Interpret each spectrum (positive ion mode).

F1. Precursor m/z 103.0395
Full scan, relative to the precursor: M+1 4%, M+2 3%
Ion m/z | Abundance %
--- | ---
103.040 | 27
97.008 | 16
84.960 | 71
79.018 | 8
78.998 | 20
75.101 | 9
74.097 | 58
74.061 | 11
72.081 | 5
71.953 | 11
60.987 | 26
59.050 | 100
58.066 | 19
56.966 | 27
Tentative composition C4H7O3+. The call may need more than this one scan. Observed at 1075 s. Collision energy 30.

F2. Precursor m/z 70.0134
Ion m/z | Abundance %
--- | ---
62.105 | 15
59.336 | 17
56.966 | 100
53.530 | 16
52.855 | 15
Likely inorganic or metal-containing ion. This scan alone may not settle the call. Observed at 1080 s. Collision energy 30.

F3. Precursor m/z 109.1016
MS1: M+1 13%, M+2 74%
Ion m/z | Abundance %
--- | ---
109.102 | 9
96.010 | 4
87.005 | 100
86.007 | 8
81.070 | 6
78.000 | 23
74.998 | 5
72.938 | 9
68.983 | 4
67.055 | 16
Tentative composition C8H13+. The call may need more than this one scan. Some main peaks are unassigned, so the spectrum may be mixed. Observed at 1077 s. Collision energy 30.

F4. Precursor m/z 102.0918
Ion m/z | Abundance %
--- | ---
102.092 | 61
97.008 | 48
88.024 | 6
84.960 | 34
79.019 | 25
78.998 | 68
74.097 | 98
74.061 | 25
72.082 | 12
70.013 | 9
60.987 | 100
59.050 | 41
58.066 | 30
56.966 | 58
Tentative composition C5H12NO+. The call may need more than this one scan. The spectrum may be mixed. Observed at 1078 s. Collision energy 30.

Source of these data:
Source: Homo sapiens
Acquired on: Thermo Q Exactive Orbitrap
Material: cultured cells
Method: positive mode, reversed phase
Strain: T24 bladder cancer cell line
Time: 24 h
Sample metadata: sample source: T24 cells; treatment: Hypoxia plus glucose restriction
Study: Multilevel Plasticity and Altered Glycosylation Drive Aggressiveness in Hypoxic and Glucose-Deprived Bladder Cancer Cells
